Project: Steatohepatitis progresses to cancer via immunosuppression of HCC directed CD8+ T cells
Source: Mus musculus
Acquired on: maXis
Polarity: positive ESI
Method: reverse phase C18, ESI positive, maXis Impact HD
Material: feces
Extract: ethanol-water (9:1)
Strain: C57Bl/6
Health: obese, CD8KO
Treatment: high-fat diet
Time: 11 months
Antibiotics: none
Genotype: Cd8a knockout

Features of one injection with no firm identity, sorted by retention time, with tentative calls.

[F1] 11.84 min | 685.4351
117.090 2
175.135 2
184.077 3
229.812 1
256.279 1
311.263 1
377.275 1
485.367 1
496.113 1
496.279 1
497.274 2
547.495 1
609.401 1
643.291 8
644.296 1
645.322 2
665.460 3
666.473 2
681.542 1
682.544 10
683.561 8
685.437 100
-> The ion is C42H63NaO4P+. This ion alone may not settle the call.

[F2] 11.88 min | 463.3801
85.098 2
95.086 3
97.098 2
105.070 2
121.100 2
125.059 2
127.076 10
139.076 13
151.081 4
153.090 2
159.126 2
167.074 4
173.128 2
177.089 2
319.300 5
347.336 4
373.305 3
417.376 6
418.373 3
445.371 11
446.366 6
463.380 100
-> Tentative composition C29H51O4+. A better scan would help confirm this.
Assigned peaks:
- 463.380 C29H51O4+ (precursor)
- 445.371 C29H49O3+ (loss of H2O)
- 417.376 C28H49O2+ (loss of CH2O2)
- 347.336 C24H43O+
- 319.300 C22H39O+
- 139.076 C8H11O2+
- 127.076 C7H11O2+
- 125.059 C7H9O2+
- 121.100 C9H13+
- 105.070 C8H9+
- 95.086 C7H11+

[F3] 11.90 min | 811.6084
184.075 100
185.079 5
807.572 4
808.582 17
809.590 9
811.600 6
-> Likely the lipid PC 38:4 (C46H84NO8P, [M+H]+). The selected precursor is its M+1 isotope peak.

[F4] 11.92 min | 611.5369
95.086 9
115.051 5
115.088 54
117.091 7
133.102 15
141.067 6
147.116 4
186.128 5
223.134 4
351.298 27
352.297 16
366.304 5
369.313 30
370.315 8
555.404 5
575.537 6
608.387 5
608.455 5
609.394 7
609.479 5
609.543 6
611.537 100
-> Tentatively NAOrn 15:0/16:0, CCCCCCCCCCCCCCC(=O)OC(CCCCCCCC)CCCCCCC(=O)NC(CCCN)C(=O)O or a related isomer (C36H70N2O5, [M+H]+).
Assigned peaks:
- 611.537 C36H71N2O5+ (precursor)
- 369.313 C21H41N2O3+
- 366.304 C22H40NO3+
- 351.298 C21H39N2O2+
- 223.134 C13H19O3+
- 186.128 C13H16N+
- 147.116 C11H15+
- 141.067 C6H9N2O2+
- 133.102 C10H13+
- 115.088 C5H11N2O+
- 115.051 C4H7N2O2+
- 95.086 C7H11+

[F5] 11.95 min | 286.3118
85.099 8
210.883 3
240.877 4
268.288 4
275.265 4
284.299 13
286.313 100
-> Tentative composition C18H40NO+. A better scan would help confirm this.

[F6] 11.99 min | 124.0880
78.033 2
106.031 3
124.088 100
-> The ion is C6H10N3+. A better scan would help confirm this.

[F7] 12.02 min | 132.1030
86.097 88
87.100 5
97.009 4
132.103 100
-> Tentatively Leucine, CC(C)CC(N)C(=O)O or a related isomer (C6H13NO2, [M+H]+). Class: Carboxylic acids and derivatives.
Assigned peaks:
- 132.103 C6H14NO2+ (precursor)
- 86.097 C5H12N+ (loss of CH2O2)
Ranked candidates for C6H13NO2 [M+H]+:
- Leucine, CC(C)CC(N)C(=O)O, p=0.64
- Isoleucine, CCC(C)C(N)C(=O)O, p=0.06
- something else, p=0.30

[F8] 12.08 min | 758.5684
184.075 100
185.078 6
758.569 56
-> Tentatively the lipid PC 34:2 (C42H80NO8P, [M+H]+).

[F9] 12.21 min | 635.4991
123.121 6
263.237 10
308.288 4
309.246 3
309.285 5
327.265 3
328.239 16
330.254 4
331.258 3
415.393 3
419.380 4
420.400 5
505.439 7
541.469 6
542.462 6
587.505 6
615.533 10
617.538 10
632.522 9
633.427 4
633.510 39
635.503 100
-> Tentative composition C40H68NaO4+. A better scan would help confirm this.

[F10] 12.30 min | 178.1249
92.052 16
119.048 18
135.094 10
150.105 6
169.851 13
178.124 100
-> The ion is C11H16NO+. A better scan would help confirm this.

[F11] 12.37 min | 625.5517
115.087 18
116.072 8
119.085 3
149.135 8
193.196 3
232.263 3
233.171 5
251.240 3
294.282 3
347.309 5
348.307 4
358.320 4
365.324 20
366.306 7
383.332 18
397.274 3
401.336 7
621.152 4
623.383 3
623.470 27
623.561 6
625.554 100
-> Tentative composition C37H73N2O5+.
Assigned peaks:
- 625.554 C37H73N2O5+ (precursor)
- 401.336 C22H45N2O4+
- 383.332 C22H43N2O3+
- 366.306 C22H40NO3+
- 294.282 C19H36NO+
- 251.240 C17H31O+
- 193.196 C14H25+
- 119.085 C9H11+
- 116.072 C5H10NO2+
- 115.087 C5H11N2O+

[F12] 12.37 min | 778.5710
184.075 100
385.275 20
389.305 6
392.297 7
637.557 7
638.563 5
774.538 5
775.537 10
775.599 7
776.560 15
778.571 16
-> Tentative composition C45H81NO7P+. Class: Glycerophospholipids.
Assigned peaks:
- 778.571 C45H81NO7P+ (precursor)
- 638.563 C39H77NO3P+
- 389.305 C25H41O3+

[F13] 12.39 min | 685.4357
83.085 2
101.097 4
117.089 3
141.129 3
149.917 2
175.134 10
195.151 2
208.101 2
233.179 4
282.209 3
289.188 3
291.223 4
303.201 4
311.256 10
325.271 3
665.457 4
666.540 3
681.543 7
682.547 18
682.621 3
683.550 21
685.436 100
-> Tentative composition C42H63NaO4P+. This ion alone may not settle the call.

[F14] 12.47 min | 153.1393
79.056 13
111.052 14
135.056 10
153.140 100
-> The ion is C9H17N2+. A better scan would help confirm this.

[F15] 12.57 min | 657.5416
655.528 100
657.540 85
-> The ion is C40H74NaO5+.

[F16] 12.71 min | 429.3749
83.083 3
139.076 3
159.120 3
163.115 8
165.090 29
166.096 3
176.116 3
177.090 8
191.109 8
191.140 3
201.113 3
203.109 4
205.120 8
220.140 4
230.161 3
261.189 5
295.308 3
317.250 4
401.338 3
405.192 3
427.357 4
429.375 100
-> Tentative composition C29H49O2+.
Assigned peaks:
- 429.375 C29H49O2+ (precursor)
- 317.250 C21H33O2+
- 261.189 C17H25O2+
- 203.109 C13H15O2+
- 191.109 C12H15O2+
- 177.090 C11H13O2+
- 165.090 C10H13O2+
- 139.076 C8H11O2+

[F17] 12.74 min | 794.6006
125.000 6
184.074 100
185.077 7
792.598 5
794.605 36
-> Likely the lipid PC O-38:5 (C46H84NO7P, [M+H]+).
Assigned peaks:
- 794.605 C46H85NO7P+ (precursor)
- 184.074 C5H15NO4P+
- 125.000 C2H6O4P+

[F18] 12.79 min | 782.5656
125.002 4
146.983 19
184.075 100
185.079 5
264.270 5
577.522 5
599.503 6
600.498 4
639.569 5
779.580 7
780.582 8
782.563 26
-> Tentative composition C42H82NNaO8P+. Class: Glycerophospholipids.
Assigned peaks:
- 782.563 C42H82NNaO8P+ (precursor)
- 146.983 C2H5NaO4P+

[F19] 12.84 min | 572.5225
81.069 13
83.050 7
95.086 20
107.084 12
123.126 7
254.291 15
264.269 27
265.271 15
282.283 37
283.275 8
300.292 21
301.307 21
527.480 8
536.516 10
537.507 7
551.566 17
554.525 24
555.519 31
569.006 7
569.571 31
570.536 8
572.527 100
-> Tentative composition C34H70NO5+. A better scan would help confirm this.

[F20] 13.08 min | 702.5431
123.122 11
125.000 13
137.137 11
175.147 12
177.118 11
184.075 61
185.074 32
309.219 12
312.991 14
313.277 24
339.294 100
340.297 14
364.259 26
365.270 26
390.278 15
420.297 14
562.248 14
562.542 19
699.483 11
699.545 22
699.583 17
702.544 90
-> Tentative composition C39H77NO7P+. Class: Glycerophospholipids.
Assigned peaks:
- 702.544 C39H77NO7P+ (precursor)
- 390.278 C20H41NO4P+
- 365.270 C22H37O4+
- 364.259 C18H39NO4P+
- 313.277 C19H37O3+
- 309.219 C15H34O4P+
- 175.147 C13H19+
- 125.000 C2H6O4P+

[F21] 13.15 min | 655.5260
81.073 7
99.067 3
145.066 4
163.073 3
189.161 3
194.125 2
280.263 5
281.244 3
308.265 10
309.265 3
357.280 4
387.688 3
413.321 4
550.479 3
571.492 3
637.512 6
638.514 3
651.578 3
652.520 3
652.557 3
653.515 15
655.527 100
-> The ion is C37H71N2O7+. A better scan would help confirm this.

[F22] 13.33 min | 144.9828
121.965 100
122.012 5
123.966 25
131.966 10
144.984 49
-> Tentative composition C5H2N2NaS+. A better scan would help confirm this. Some main peaks are unassigned, so the spectrum may be mixed.
